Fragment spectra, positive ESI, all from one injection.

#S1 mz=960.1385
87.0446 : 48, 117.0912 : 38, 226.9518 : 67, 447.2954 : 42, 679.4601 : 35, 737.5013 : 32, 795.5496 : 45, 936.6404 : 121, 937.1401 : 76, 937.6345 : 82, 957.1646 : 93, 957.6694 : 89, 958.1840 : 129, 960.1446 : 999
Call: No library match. Formula: undetermined. By mass alone: 117.0912 C6H13O2+, 87.0446 C4H7O2+. RT 9.8 min.

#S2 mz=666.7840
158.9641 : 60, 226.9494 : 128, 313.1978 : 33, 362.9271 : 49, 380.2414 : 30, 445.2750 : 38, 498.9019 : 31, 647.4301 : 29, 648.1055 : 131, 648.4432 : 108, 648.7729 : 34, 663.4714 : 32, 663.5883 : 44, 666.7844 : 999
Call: Likely inorganic or metal-containing ion. A better scan would help confirm this. (p = 0.78). RT 9.9 min.

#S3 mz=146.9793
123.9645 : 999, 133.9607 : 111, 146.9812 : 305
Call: Likely inorganic or metal-containing ion. (p = 0.80). RT 10.4 min.

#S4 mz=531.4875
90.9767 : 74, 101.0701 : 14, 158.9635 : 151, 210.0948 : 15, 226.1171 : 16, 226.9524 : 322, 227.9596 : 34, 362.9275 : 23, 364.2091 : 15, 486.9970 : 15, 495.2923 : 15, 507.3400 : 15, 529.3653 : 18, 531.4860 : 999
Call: Ion formula probably C32H64N2NaO2+. This ion alone may not settle the call. RT 9.7 min.

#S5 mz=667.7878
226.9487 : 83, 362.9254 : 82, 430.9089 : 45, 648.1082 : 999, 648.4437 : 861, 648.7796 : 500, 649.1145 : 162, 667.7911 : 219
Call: Likely inorganic or metal-containing ion. A better scan would help confirm this. (p = 0.71). RT 9.8 min.

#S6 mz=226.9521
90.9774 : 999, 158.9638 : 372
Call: Likely salt cluster ion: C3HO4F3Na3+. (p = 0.97). RT 9.9 min.

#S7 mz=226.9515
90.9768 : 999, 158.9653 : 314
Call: Likely salt cluster ion: C3HO4F3Na3+. (p = 0.97). RT 10.3 min.

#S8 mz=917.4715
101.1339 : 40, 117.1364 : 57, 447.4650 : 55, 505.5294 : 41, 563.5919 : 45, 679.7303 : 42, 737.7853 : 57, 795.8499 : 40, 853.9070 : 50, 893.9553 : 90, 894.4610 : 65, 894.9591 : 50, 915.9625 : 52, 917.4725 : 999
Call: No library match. Formula: undetermined. RT 9.5 min.

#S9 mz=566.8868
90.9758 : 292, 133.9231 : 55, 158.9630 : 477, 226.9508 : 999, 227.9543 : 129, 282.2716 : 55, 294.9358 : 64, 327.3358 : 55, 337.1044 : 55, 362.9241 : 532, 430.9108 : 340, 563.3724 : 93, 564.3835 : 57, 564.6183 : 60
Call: Likely inorganic or metal-containing ion. (p = 0.80). RT 10.1 min.

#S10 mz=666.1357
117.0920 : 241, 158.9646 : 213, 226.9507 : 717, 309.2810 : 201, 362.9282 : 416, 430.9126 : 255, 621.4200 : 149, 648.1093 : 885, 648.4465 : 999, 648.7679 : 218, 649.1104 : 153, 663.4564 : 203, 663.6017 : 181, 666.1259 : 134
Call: Ion formula probably C21H30N7O14P2+. A better scan would help confirm this. RT 9.9 min.

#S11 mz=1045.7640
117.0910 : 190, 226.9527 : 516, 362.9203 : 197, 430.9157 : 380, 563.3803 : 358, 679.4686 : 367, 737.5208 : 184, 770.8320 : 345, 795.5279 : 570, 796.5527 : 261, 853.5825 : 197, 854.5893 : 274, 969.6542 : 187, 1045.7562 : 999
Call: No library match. Formula: undetermined. By mass alone: 117.0910 C6H13O2+. RT 10.6 min.

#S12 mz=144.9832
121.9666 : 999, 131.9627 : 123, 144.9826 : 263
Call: Ion formula probably C5H2N2NaS+. A better scan would help confirm this. Some main peaks are unassigned, so the spectrum may be mixed. RT 9.9 min.

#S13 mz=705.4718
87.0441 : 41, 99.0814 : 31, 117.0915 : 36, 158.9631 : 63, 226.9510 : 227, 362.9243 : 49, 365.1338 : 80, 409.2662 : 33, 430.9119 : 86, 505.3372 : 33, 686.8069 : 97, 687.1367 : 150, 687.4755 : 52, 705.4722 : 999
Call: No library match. Formula: undetermined. By mass alone: 117.0915 C6H13O2+, 87.0441 C4H7O2+. RT 10.4 min.

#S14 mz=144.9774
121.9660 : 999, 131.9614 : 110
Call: Likely inorganic or metal-containing ion. (p = 0.80). RT 10.3 min.

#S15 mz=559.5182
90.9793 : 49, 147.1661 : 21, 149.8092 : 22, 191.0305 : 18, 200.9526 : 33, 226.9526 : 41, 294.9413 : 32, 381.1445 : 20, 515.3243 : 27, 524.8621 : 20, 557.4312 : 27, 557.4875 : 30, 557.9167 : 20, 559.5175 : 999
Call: Composition C34H68N2NaO2+; not identified further. This ion alone may not settle the call. RT 10.4 min.

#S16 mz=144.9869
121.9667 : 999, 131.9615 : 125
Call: Likely inorganic or metal-containing ion. (p = 0.80). RT 10.6 min.

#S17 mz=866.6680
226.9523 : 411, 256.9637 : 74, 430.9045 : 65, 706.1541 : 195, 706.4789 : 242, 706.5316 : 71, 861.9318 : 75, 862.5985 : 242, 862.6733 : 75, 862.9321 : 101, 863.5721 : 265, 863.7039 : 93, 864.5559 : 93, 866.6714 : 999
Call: Ion formula probably C48H93NNaO10+. This ion alone may not settle the call. Some main peaks are unassigned, so the spectrum may be mixed. RT 10.6 min.

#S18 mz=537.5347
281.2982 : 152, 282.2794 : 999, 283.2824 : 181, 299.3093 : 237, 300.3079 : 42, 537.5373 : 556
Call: [M+H]+ of C34H68N2O2; a weak lead is N-[2-(hexadecanoylamino)ethyl]hexadecanamide, CCCCCCCCCCCCCCCC(=O)NCCNC(=O)CCCCCCCCCCCCCCC or something close to it. A better scan would help confirm this. (p = 0.70). RT 10.5 min.
Ranked candidates for C34H68N2O2 [M+H]+: N-[2-(hexadecanoylamino)ethyl]hexadecanamide, CCCCCCCCCCCCCCCC(=O)NCCNC(=O)CCCCCCCCCCCCCCC, p=70%; other, p=30%
Peak assignments: 537.5373 C34H69N2O2+ precursor; 282.2794 C18H36NO+

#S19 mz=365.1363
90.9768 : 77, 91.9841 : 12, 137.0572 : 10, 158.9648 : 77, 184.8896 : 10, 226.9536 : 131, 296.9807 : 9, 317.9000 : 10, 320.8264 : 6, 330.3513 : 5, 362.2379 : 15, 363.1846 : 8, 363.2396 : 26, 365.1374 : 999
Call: Ion formula probably C20H22NaO5+. A better scan would help confirm this. RT 9.4 min.

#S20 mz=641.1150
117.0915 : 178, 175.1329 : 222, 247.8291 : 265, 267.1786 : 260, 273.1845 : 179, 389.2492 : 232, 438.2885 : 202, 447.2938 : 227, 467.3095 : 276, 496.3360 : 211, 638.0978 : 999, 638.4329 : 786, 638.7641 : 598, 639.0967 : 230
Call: Ion formula probably C30H25O16+. A better scan would help confirm this. Some main peaks are unassigned, so the spectrum may be mixed. RT 9.8 min.

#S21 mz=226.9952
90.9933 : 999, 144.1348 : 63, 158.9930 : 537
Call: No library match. Ranked ion formulas (unconfirmed): C5H8O8P+, score 0.78. The first would be C5H7O8P as [M+H]+. RT 9.5 min.

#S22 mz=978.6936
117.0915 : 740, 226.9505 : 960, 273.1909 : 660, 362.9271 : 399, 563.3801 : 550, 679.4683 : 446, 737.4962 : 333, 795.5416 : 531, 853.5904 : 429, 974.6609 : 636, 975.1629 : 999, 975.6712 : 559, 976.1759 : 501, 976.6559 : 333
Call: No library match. Formula: undetermined. By mass alone: 117.0915 C6H13O2+. RT 10.0 min.

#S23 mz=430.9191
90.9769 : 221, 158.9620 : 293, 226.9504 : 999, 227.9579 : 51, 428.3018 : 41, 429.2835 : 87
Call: Likely inorganic or metal-containing ion. (p = 0.80). RT 10.1 min.

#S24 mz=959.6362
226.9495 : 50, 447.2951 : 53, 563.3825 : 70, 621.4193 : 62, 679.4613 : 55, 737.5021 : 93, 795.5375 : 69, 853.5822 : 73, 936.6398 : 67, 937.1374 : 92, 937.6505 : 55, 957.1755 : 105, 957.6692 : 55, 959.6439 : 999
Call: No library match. Formula: undetermined. RT 9.8 min.

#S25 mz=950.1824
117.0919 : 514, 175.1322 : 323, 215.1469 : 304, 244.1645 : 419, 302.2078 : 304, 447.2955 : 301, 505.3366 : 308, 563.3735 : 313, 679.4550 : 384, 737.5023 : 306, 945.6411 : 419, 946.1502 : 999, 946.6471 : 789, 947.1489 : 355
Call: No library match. Formula: undetermined. RT 9.8 min.

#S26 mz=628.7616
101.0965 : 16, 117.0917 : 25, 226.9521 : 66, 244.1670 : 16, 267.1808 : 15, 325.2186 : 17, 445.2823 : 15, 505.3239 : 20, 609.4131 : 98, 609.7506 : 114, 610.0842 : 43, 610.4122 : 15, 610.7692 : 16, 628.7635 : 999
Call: Likely inorganic or metal-containing ion. A better scan would help confirm this. (p = 0.75). RT 9.4 min.

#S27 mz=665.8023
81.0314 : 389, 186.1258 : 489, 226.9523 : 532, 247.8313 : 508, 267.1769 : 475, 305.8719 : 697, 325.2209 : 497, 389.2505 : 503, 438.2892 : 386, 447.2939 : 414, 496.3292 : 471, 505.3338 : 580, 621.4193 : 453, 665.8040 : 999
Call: Likely inorganic or metal-containing ion. A better scan would help confirm this. (p = 0.78). RT 10.0 min.

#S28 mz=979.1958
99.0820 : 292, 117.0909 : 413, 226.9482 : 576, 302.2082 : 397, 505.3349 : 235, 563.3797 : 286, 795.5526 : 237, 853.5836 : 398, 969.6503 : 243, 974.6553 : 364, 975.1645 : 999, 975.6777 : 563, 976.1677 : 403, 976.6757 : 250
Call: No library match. Formula: undetermined. By mass alone: 117.0909 C6H13O2+. RT 10.0 min.

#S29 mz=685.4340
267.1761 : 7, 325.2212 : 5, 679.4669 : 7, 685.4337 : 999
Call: Ion formula probably C42H63NaO4P+. This ion alone may not settle the call. RT 10.3 min.

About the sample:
Organism: Homo sapiens
Instrument: maXis
Preparation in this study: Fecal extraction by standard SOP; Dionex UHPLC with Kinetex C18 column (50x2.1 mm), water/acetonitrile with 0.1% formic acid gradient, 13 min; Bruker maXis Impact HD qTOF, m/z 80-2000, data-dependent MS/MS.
Material: feces
Title: Danone fermentation study
Keywords: fecal, fermentation, fermented foods
